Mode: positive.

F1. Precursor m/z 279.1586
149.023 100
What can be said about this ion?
Ion C16H23O4+, likely [M+H]+ of C16H22O4; structure open. Class: Benzene and substituted derivatives. (p = 0.72). Retention time: 964 s.
Possible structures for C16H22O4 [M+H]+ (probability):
29% Dibutyl phthalate, CCCCOC(=O)c1ccccc1C(=O)OCCCC
9% Diisobutyl phthalate, CC(C)COC(=O)c1ccccc1C(=O)OCC(C)C
6% Octyl hydrogen phthalate, CCCCCCCCOC(=O)c1ccccc1C(=O)O
56% something else
Peaks:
149.023 = C8H5O3+

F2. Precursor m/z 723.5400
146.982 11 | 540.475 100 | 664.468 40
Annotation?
Tentatively the lipid SM 34:2;O2 (C39H77N2O6P, [M+Na]+). (p = 0.55). Retention time: 1008 s.
Peaks:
664.468 = C36H68NNaO6P+ (C3H9N lost)
146.982 = C2H5NaO4P+

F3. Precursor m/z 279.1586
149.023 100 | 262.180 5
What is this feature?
Ion C16H23O4+, likely [M+H]+ of C16H22O4; structure open. Class: Benzene and substituted derivatives. (p = 0.77). Retention time: 944 s.
Possible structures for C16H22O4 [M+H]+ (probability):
27% Dibutyl phthalate, CCCCOC(=O)c1ccccc1C(=O)OCCCC
8% Diisobutyl phthalate, CC(C)COC(=O)c1ccccc1C(=O)OCC(C)C
6% Octyl hydrogen phthalate, CCCCCCCCOC(=O)c1ccccc1C(=O)O
5% MEHP, CCCCC(CC)COC(=O)c1ccccc1C(=O)O
54% something else
Peaks:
149.023 = C8H5O3+

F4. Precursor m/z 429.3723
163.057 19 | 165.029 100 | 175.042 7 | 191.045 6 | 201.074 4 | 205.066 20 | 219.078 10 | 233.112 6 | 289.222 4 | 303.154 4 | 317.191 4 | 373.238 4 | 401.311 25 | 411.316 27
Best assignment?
Composition C29H49O2+; not identified further. This scan alone may not settle the call. Much of the strong signal is not assigned to this ion. Retention time: 952 s.

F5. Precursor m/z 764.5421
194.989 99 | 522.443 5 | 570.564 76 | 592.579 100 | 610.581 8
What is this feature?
Best ion formula, uncertain: C40H79NO10P+. Retention time: 978 s.
Peaks:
194.989 = CH8O9P+

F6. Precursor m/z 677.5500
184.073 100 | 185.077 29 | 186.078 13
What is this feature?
Best ion formula, uncertain: C37H76N2O6P+. What was isolated is the M+2 isotope of that ion. (p = 0.57). Retention time: 960 s.

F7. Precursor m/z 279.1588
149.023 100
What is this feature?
Ion C16H23O4+, likely [M+H]+ of C16H22O4; structure open. Class: Benzene and substituted derivatives. (p = 0.98). Retention time: 953 s.
Possible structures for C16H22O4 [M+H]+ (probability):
30% Dibutyl phthalate, CCCCOC(=O)c1ccccc1C(=O)OCCCC
11% Diisobutyl phthalate, CC(C)COC(=O)c1ccccc1C(=O)OCC(C)C
7% MEHP, CCCCC(CC)COC(=O)c1ccccc1C(=O)O
5% Octyl hydrogen phthalate, CCCCCCCCOC(=O)c1ccccc1C(=O)O
47% something else
Peaks:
149.023 = C8H5O3+

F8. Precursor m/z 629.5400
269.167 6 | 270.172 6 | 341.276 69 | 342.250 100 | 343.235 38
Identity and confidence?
Best ion formula, uncertain: C41H71O4+. What was isolated is the M+2 isotope of that ion. Retention time: 1032 s.

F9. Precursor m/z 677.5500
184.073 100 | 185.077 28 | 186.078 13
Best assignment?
Best ion formula, uncertain: C37H76N2O6P+. What was isolated is the M+2 isotope of that ion. (p = 0.58). Retention time: 969 s.

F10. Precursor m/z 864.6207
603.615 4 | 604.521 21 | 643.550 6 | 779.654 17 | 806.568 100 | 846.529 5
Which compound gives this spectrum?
Best ion formula, uncertain: C46H90NO11S+. This scan alone may not settle the call. Much of the strong signal is not assigned to this ion. Retention time: 1042 s.

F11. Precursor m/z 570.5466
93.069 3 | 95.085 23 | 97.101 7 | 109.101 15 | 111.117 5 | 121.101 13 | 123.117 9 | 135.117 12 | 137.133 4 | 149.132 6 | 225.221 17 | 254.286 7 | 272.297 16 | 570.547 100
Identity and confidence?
Small ions: 149.132 C11H17+, 137.133 C10H17+, 135.117 C10H15+, 123.117 C9H15+, 121.101 C9H13+, 111.117 C8H15+, 109.101 C8H13+, 97.101 C7H13+, 95.085 C7H11+, 93.069 C7H9+. No confident formula. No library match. Retention time: 947 s.

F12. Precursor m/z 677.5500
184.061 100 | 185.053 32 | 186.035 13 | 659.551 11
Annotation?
Best ion formula, uncertain: C37H76N2O6P+. What was isolated is the M+2 isotope of that ion. Retention time: 960 s.

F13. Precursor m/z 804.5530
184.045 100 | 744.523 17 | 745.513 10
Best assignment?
Best ion formula, uncertain: C46H79NO8P+. This scan alone may not settle the call. Retention time: 1003 s.

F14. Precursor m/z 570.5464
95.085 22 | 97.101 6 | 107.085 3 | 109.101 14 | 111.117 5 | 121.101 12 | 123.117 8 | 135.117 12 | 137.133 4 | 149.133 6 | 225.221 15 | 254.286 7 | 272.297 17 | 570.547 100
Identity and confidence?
Small ions: 149.133 C11H17+, 137.133 C10H17+, 135.117 C10H15+, 123.117 C9H15+, 121.101 C9H13+, 111.117 C8H15+, 109.101 C8H13+, 107.085 C8H11+, 97.101 C7H13+, 95.085 C7H11+. No confident formula. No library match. Retention time: 964 s.

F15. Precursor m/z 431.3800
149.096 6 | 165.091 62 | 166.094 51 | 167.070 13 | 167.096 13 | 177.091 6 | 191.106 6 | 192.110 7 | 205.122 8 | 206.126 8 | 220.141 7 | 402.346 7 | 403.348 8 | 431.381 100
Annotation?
Small ions: 149.096 C10H13O+. No confident formula. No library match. Retention time: 955 s.

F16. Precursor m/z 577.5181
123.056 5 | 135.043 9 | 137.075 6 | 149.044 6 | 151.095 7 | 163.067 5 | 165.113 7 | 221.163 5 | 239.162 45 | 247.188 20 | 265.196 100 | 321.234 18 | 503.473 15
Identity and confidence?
Ion C37H69O4+, likely [M+H-H2O]+ of C37H70O5; structure open. Class: Glycerolipids. This scan alone may not settle the call. (p = 0.88). Retention time: 1008 s.
Peaks:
265.196 = C20H25+
165.113 = C7H17O4+

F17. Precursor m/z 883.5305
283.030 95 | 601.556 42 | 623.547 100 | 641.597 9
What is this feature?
Best ion formula, uncertain: C47H80O13P+. This scan alone may not settle the call. Retention time: 942 s.

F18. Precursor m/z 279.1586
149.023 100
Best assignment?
Ion C16H23O4+, likely [M+H]+ of C16H22O4; structure open. Class: Benzene and substituted derivatives. (p = 0.77). Retention time: 995 s.
Possible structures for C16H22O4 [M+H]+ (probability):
27% Dibutyl phthalate, CCCCOC(=O)c1ccccc1C(=O)OCCCC
8% Diisobutyl phthalate, CC(C)COC(=O)c1ccccc1C(=O)OCC(C)C
7% Octyl hydrogen phthalate, CCCCCCCCOC(=O)c1ccccc1C(=O)O
58% something else
Peaks:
149.023 = C8H5O3+

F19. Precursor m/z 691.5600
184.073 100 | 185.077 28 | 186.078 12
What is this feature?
Reads as inorganic or metal-containing ion. This scan alone may not settle the call. (p = 0.61). Retention time: 1032 s.

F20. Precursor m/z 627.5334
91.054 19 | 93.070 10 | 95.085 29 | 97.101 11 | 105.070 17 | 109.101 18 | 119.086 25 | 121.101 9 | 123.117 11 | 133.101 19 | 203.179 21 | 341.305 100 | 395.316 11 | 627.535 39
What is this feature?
Best ion formula, uncertain: C41H71O4+. Retention time: 1028 s.
Peaks:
627.535 = C41H71O4+ (precursor)
395.316 = C24H43O4+
341.305 = C21H41O3+
203.179 = C15H23+
133.101 = C10H13+
123.117 = C9H15+
121.101 = C9H13+
119.086 = C9H11+
109.101 = C8H13+
105.070 = C8H9+
97.101 = C7H13+
95.085 = C7H11+
93.070 = C7H9+
91.054 = C7H7+

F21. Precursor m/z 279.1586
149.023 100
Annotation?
Ion C16H23O4+, likely [M+H]+ of C16H22O4; structure open. Class: Benzene and substituted derivatives. (p = 0.85). Retention time: 1004 s.
Possible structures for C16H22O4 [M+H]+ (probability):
29% Diisobutyl phthalate, CC(C)COC(=O)c1ccccc1C(=O)OCC(C)C
9% Dibutyl phthalate, CCCCOC(=O)c1ccccc1C(=O)OCCCC
7% Octyl hydrogen phthalate, CCCCCCCCOC(=O)c1ccccc1C(=O)O
55% something else
Peaks:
149.023 = C8H5O3+

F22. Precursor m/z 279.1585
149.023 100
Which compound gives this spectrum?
Ion C16H23O4+, likely [M+H]+ of C16H22O4; structure open. Class: Benzene and substituted derivatives. (p = 0.78). Retention time: 1025 s.
Possible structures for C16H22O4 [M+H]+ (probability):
29% Dibutyl phthalate, CCCCOC(=O)c1ccccc1C(=O)OCCCC
9% Diisobutyl phthalate, CC(C)COC(=O)c1ccccc1C(=O)OCC(C)C
6% Octyl hydrogen phthalate, CCCCCCCCOC(=O)c1ccccc1C(=O)O
56% something else
Peaks:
149.023 = C8H5O3+

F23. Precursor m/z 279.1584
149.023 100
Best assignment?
Ion C16H23O4+, likely [M+H]+ of C16H22O4; structure open. Class: Benzene and substituted derivatives. (p = 0.78). Retention time: 985 s.
Possible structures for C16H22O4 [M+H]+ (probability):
27% Dibutyl phthalate, CCCCOC(=O)c1ccccc1C(=O)OCCCC
7% Diisobutyl phthalate, CC(C)COC(=O)c1ccccc1C(=O)OCC(C)C
7% Octyl hydrogen phthalate, CCCCCCCCOC(=O)c1ccccc1C(=O)O
59% something else
Peaks:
149.023 = C8H5O3+

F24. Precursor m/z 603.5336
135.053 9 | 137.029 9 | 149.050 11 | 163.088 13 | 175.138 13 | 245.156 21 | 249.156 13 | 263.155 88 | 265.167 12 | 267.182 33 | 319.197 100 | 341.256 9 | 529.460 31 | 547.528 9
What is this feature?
Best ion formula, uncertain: C39H71O4+. This scan alone may not settle the call. Retention time: 1040 s.

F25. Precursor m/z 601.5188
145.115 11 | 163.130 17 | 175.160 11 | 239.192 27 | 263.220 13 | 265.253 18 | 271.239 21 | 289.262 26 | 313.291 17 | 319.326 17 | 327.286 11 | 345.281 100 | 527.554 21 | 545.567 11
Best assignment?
Composition C39H69O4+; not identified further. This scan alone may not settle the call. Retention time: 954 s.

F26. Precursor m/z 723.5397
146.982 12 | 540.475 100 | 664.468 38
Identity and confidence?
Tentatively the lipid SM 34:2;O2 (C39H77N2O6P, [M+Na]+). (p = 0.55). Retention time: 991 s.
Peaks:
664.468 = C36H68NNaO6P+ (C3H9N lost)
146.982 = C2H5NaO4P+

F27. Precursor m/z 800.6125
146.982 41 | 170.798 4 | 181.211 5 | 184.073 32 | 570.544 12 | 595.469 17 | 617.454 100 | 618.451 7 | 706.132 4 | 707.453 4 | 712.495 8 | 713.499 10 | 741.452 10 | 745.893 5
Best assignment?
Ion C45H87NO8P+, likely [M+H]+ of C45H86NO8P; structure open. This scan alone may not settle the call. (p = 0.72). Retention time: 967 s.
Peaks:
618.451 = C33H65NO7P+
617.454 = C34H66O7P+
595.469 = C32H68O7P+
570.544 = C35H72NO4+
184.073 = C5H15NO4P+

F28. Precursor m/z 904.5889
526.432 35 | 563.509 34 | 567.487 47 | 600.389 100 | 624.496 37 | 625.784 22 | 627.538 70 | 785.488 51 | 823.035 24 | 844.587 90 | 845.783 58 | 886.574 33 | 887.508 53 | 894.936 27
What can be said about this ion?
Best ion formula, uncertain: C47H87NO13P+. Retention time: 1038 s.

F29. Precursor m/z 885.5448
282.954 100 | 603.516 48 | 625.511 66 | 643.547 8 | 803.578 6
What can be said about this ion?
Best ion formula, uncertain: C45H83NaO13P+. This scan alone may not settle the call. Retention time: 1026 s.

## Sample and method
Organism or sample type: Homo sapiens
Acquired on: LTQ Velos ETD
Study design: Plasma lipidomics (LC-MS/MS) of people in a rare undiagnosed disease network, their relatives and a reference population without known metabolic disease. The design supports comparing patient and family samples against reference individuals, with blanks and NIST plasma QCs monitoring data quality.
Material: blood plasma
Clinical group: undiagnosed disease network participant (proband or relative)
Method: LC-MS/MS lipidomics positive mode
Dataset: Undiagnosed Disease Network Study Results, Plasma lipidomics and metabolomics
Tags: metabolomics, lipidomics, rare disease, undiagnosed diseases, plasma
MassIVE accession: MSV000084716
